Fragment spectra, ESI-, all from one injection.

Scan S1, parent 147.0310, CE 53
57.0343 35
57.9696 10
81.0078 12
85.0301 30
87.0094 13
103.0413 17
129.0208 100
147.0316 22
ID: Ion formula C5H7O5-; adduct and structure open. RT 4.7 min.

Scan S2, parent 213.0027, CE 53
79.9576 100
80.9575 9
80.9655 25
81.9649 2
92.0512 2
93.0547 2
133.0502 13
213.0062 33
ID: Likely inorganic or metal-containing ion. The spectrum may be mixed. RT 4.7 min.

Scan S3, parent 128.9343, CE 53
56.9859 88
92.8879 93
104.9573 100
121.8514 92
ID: Likely inorganic or metal-containing ion. The spectrum may be mixed. RT 4.7 min.

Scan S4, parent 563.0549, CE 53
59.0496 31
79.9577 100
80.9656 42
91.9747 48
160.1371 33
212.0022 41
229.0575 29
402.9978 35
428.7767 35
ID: Likely inorganic or metal-containing ion. RT 4.7 min.

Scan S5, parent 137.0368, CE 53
53.9549 7
66.0350 13 C4H4N- loss of C2HNO2
67.0759 7
93.0359 13
93.0465 100 C5H5N2- loss of CO2
113.0415 8
137.0377 8 C6H5N2O2- (precursor)
ID: Best ion formula, uncertain: C6H5N2O2-. RT 4.7 min.

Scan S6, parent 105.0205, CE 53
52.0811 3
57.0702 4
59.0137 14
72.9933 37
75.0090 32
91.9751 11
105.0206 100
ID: Formula: undetermined. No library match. RT 4.8 min.

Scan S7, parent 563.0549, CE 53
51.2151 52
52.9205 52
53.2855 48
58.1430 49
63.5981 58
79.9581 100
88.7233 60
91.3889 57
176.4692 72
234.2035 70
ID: Likely inorganic or metal-containing ion. This scan alone may not settle the call. RT 4.8 min.

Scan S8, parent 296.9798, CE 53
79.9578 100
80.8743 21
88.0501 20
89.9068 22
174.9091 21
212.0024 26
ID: Likely inorganic or metal-containing ion. RT 4.9 min.

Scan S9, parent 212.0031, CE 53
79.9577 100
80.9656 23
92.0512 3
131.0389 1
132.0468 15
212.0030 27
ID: Likely inorganic or metal-containing ion. RT 4.9 min.

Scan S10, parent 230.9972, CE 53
79.9576 42
91.9767 26
107.0513 100 C7H7O-
132.0168 18
230.9987 28 C8H7O6S- (precursor)
ID: Best ion formula, uncertain: C8H7O6S-. RT 4.9 min.

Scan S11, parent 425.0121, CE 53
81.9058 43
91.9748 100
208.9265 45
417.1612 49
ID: Likely inorganic or metal-containing ion. RT 4.9 min.

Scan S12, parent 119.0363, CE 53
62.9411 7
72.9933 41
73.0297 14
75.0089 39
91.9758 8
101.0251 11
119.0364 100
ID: Losses from the precursor: H2O to 101.0251. Formula: undetermined. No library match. RT 4.9 min.

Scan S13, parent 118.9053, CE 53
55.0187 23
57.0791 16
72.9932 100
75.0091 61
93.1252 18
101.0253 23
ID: Formula: undetermined. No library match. The spectrum may be mixed. RT 5.0 min.

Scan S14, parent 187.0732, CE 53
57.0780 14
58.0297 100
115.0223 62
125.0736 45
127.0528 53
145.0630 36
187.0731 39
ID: Ion formula C7H11N2O4-; adduct and structure open. RT 5.0 min.

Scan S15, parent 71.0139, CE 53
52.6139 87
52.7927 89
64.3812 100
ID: Best ion formula, uncertain: C3H3O2-. This ion alone may not settle the call. Some main peaks are unassigned, so the spectrum may be mixed. RT 5.0 min.

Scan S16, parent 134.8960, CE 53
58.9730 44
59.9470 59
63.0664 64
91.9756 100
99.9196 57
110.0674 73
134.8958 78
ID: Likely inorganic or metal-containing ion. The spectrum may be mixed. RT 5.0 min.

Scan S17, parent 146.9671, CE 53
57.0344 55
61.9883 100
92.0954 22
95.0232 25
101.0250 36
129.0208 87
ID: Formula: undetermined. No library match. The spectrum may be mixed. RT 5.0 min.

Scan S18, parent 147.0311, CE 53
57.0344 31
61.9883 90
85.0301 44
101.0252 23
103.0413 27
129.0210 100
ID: Losses from the precursor: H2O to 129.0210, CO2 to 103.0413, CH2O2 to 101.0252. Formula: undetermined. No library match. RT 5.1 min.

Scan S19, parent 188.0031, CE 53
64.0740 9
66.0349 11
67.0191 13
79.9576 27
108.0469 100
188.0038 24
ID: C6H6NO4S-; most likely C6H7NO4S as [M-H]-. No structure assigned. RT 5.1 min.

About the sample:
Organism or sample type: Rattus norvegicus
Acquired on: Thermo Q Exactive Orbitrap
Preparation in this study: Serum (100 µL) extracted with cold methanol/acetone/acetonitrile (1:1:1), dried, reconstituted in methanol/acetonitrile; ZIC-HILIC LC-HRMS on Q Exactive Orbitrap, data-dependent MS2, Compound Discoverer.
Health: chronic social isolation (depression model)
Material: serum
Time: 3 weeks treatment
Treatment: vehicle (saline)
Run details: group: Chronic social isolation
Project: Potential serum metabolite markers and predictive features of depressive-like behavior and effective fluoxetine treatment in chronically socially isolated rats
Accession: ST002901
